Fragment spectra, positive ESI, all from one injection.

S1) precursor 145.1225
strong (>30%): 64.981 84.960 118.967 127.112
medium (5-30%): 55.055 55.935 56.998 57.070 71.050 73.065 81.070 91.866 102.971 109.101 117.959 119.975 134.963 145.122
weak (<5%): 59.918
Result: Ion C8H17O2+, likely [M+H]+ of C8H16O2; structure open. Much of the strong signal is not assigned to this ion. Observed at 687 s.

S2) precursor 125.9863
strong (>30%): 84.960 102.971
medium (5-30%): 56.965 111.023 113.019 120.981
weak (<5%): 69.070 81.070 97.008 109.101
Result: Likely calcium adduct ion: CaC3H4NO2+. (p = 0.65). Observed at 697 s.

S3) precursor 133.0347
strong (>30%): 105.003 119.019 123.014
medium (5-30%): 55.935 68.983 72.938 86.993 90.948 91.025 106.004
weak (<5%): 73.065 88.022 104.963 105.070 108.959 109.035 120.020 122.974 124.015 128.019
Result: Likely magnesium adduct ion: MgC3H9O4+. (p = 0.97). Observed at 712 s.

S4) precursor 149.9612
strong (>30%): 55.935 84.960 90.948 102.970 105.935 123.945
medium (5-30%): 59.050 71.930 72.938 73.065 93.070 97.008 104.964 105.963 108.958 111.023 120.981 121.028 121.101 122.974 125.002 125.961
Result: Reads as inorganic or metal-containing ion. (p = 0.80). Observed at 693 s.

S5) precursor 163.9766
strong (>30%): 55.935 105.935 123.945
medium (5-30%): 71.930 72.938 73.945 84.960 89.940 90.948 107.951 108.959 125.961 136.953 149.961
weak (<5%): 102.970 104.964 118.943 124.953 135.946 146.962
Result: Reads as inorganic or metal-containing ion. (p = 0.80). Observed at 697 s.

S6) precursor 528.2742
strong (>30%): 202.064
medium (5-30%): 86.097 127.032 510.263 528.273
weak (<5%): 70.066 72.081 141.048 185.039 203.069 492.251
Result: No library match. Tentative formulas, best first: C25H42N3O7S+ (score 0.64, explains 93%). The first would be C25H41N3O7S as [M+H]+. Under C25H42N3O7S+: peaks explained: 510.263 C25H40N3O6S+, 127.032 C5H7N2S+, 86.097 C5H12N+. Mass differences fit H2O to 510.263. Observed at 710 s.

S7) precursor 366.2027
strong (>30%): 207.113 [C11H15N2O2+]
medium (5-30%): 86.097 [C5H12N+] 87.055 [C3H7N2O+] 120.081 [C8H10N+] 132.102 [C6H14NO2+] 162.091 [C10H12NO+] 173.128 [C8H17N2O2+] 208.116 235.107 [C12H15N2O3+]
weak (<5%): 60.045 70.066 72.081 236.112 279.170 [C15H23N2O3+ (C3H5NO2 lost)]
Result: Ion C18H28N3O5+, likely [M+H]+ of C18H27N3O5; structure open. Likely class: Polypeptides. (p = 0.99). Observed at 690 s.
Candidates for C18H27N3O5 [M+H]+, with the chance of each: Ser-Phe-Leu, CC(C)CC(NC(=O)C(Cc1ccccc1)NC(=O)C(N)CO)C(=O)O 0.20 | Ser-Phe-Ile, CCC(C)C(NC(=O)C(Cc1ccccc1)NC(=O)C(N)CO)C(=O)O 0.14 | none of these 0.66

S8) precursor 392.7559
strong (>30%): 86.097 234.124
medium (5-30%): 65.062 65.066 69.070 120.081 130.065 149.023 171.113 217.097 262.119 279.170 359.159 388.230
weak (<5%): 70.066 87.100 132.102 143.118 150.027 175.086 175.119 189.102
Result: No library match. Formula: undetermined. Fragments with one fitting formula: 171.113 C8H15N2O2+, 130.065 C9H8N+, 120.081 C8H10N+, 86.097 C5H12N+, 69.070 C5H9+. Commonly read as 120.081 (phenylalanine immonium), 86.097 (leucine or isoleucine immonium), though other structures fit. Observed at 688 s.

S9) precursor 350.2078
strong (>30%): 120.081 [C8H10N+] 191.118 [C11H15N2O+] 219.113 [C12H15N2O2+]
medium (5-30%): 86.097 [C5H12N+] 132.102 [C6H14NO2+] 192.121 279.171 [C15H23N2O3+ (C3H5NO lost)]
weak (<5%): 121.084 220.116
Result: [M+H]+ of C18H27N3O4; a weak lead is Ala-Phe-Ile, CCC(C)C(NC(=O)C(Cc1ccccc1)NC(=O)C(C)N)C(=O)O or something close to it. (p = 0.51). Observed at 692 s.
Candidates for C18H27N3O4 [M+H]+, with the chance of each: Ala-Phe-Leu, CC(C)CC(NC(=O)C(Cc1ccccc1)NC(=O)C(C)N)C(=O)O 0.16 | Ala-Phe-Ile, CCC(C)C(NC(=O)C(Cc1ccccc1)NC(=O)C(C)N)C(=O)O 0.12 | none of these 0.72

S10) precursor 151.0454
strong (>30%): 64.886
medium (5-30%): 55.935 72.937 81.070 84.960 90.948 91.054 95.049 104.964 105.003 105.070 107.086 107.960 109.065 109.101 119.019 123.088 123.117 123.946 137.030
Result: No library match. Formula: undetermined. Mass differences fit CH4O to 119.019, C2H6O to 105.003. Fragments with one fitting formula: 105.070 C8H9+, 91.054 C7H7+. Observed at 710 s.

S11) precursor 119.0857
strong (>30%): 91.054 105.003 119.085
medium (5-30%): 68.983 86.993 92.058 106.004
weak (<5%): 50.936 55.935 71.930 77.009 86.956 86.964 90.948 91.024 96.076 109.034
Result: Ion formula C9H11+; adduct and structure open. Possibly formed in the source. Observed at 705 s.

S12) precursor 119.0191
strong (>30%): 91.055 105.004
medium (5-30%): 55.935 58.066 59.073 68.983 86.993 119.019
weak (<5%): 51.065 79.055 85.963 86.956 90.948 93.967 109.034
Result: Likely magnesium adduct ion: MgC2H7O4+. (p = 0.75). Observed at 697 s.

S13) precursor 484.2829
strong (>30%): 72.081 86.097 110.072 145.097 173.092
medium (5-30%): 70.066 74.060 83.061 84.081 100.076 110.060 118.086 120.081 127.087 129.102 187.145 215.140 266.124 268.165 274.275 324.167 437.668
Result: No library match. Formula: undetermined. Fragments with one fitting formula: 173.092 C7H13N2O3+, 145.097 C6H13N2O2+, 129.102 C6H13N2O+, 127.087 C6H11N2O+, 120.081 C8H10N+, 118.086 C5H12NO2+, 110.072 C5H8N3+, 110.060 C6H8NO+, 100.076 C5H10NO+, 86.097 C5H12N+, 84.081 C5H10N+, 83.061 C4H7N2+, 74.060 C3H8NO+, 72.081 C4H10N+, 70.066 C4H8N+. Commonly read as 110.072 (histidine immonium), 86.097 (leucine or isoleucine immonium), 70.066 (proline immonium), though other structures fit. Observed at 703 s.

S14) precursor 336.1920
strong (>30%): 120.081 [C8H10N+] 177.102 [C10H13N2O+]
medium (5-30%): 64.904 86.097 [C5H12N+] 132.102 [C6H14NO2+] 178.106 205.097 [C11H13N2O2+]
weak (<5%): 64.901 121.085 143.118 [C7H15N2O+] 279.171
Result: Ion C17H26N3O4+, likely [M+H]+ of C17H25N3O4; structure open. (p = 0.98). Observed at 695 s.
Candidates for C17H25N3O4 [M+H]+, with the chance of each: Gly-Phe-Leu, CC(C)CC(NC(=O)C(Cc1ccccc1)NC(=O)CN)C(=O)O 0.19 | Gly-Phe-Ile, CCC(C)C(NC(=O)C(Cc1ccccc1)NC(=O)CN)C(=O)O 0.09 | none of these 0.72

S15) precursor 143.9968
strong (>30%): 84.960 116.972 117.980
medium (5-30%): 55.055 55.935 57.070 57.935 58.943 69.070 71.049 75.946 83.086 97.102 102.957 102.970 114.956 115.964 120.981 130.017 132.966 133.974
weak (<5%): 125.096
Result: Reads as inorganic or metal-containing ion. (p = 0.80). Observed at 705 s.

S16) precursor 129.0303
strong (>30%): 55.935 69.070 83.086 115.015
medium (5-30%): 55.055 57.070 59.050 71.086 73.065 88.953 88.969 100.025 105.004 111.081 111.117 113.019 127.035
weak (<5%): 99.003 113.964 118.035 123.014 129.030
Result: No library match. Formula: undetermined. Observed at 706 s.

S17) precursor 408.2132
strong (>30%): 86.097 [C5H12N+] 120.081 [C8H10N+] 132.102 [C6H14NO2+] 231.113 [C13H15N2O2+] 249.123 [C13H17N2O3+]
medium (5-30%): 70.066 [C4H8N+] 84.045 [C4H6NO+] 102.055 [C4H8NO2+] 259.108 [C14H15N2O3+] 277.119 [C14H17N2O4+] 279.171 [C15H23N2O3+]
weak (<5%): 72.081 [C4H10N+] 84.081 133.105 157.133 [C8H17N2O+] 159.092 166.087 [C9H12NO2+] 186.091 204.102 232.117 250.127 390.204
Result: [M+H]+ of C20H29N3O6; a weak lead is Glu-Ile-Phe, CCC(C)C(NC(=O)C(N)CCC(=O)O)C(=O)NC(Cc1ccccc1)C(=O)O or something close to it. Likely class: Polypeptides. (p = 0.52). Observed at 695 s.
Candidates for C20H29N3O6 [M+H]+, with the chance of each: Glu-Phe-Ile, CCC(C)C(NC(=O)C(Cc1ccccc1)NC(=O)C(N)CCC(=O)O)C(=O)O 0.10 | Glu-Ile-Phe, CCC(C)C(NC(=O)C(N)CCC(=O)O)C(=O)NC(Cc1ccccc1)C(=O)O 0.07 | none of these 0.83

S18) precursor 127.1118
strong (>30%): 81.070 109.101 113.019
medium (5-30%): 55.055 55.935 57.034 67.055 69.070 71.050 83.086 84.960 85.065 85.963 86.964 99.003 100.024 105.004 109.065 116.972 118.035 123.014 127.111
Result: Ion C8H15O+, likely [M+H]+ of C8H14O; structure open. Observed at 700 s.

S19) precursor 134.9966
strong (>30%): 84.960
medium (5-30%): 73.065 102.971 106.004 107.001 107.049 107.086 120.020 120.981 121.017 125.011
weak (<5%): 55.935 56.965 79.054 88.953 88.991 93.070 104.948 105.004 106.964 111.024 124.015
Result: Reads as metal adduct ion. (p = 0.83). Observed at 709 s.

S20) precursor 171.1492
strong (>30%): 89.071 [C3H9N2O+ (C6H10 lost)] 171.149 [precursor]
medium (5-30%): 69.070 [C5H9+] 72.045 [C3H6NO+ (C6H13N lost)] 83.086 [C6H11+ (C3H8N2O lost)] 84.960 109.101 [C8H13+ (CH6N2O lost)]
weak (<5%): 55.055 [C4H7+] 57.070 [C4H9+] 67.055 [C5H7+] 97.101 [C7H13+ (C2H6N2O lost)] 107.085 111.081 121.950 125.096 [C8H13O+ (CH6N2 lost)] 125.133 126.955 144.966 153.091
Result: Tentatively 3-Cyclohexyl-1,1-dimethylurea, CN(C)C(=O)NC1CCCCC1 (C9H18N2O, [M+H]+). (p = 0.61). Observed at 707 s.
Candidates for C9H18N2O [M+H]+, with the chance of each: 3-Cyclohexyl-1,1-dimethylurea, CN(C)C(=O)NC1CCCCC1 0.61 | none of these 0.39

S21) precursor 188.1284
strong (>30%): 170.117 [C9H16NO2+ (H2O lost)]
medium (5-30%): 83.086 [C6H11+] 88.022 97.101 [C7H13+ (C2H5NO3 lost)] 101.060 [C5H9O2+ (C4H9NO lost)] 107.086 [C8H11+ (CH7NO3 lost)] 124.112 [C8H14N+ (CH2O2 + H2O lost)] 125.096 [C8H13O+ (CH5NO2 lost)] 135.080 [C9H11O+ (2 H2O + NH3 lost)] 142.123 [C8H16NO+ (CH2O2 lost)] 152.107 [C9H14NO+ (2 H2O lost)] 153.091 [C9H13O2+ (H2O + NH3 lost)] 171.101 [C9H15O3+ (NH3 lost)] 171.120
weak (<5%): 55.055 81.070 [C6H9+] 100.076
Result: Tentatively 9-amino-9-oxononanoic acid, NC(=O)CCCCCCCC(=O)O (C9H17NO3, [M+H]+). Likely class: Fatty Acyls. (p = 0.50). Observed at 704 s.
Candidates for C9H17NO3 [M+H]+, with the chance of each: 9-amino-9-oxononanoic acid, NC(=O)CCCCCCCC(=O)O 0.50 | 8-amino-7-oxononanoic acid, CC(N)C(=O)CCCCCC(=O)O 0.07 | 8-amino-2-methyl-8-oxooctanoic acid, CC(CCCCCC(N)=O)C(=O)O 0.05 | none of these 0.38

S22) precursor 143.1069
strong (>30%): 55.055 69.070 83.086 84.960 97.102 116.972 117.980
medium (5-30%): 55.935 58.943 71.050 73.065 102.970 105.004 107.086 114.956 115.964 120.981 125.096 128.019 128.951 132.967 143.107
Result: Ion C8H15O2+, likely [M+H]+ of C8H14O2; structure open. Much of the strong signal is not assigned to this ion. Observed at 693 s.

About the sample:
Species: Pavona decussata
Mass spectrometer: ThermoTM Q-ExactiveTM mass spectrometer
Study design: Thermal stress bleaching of the coral Pavona decussata was modelled by heating aquarium water from 26 C to 35 C. Metabolite extracts were compared between groups by LC-MS.
Preparation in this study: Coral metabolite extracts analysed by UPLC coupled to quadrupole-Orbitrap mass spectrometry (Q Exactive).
Material: coral
Study: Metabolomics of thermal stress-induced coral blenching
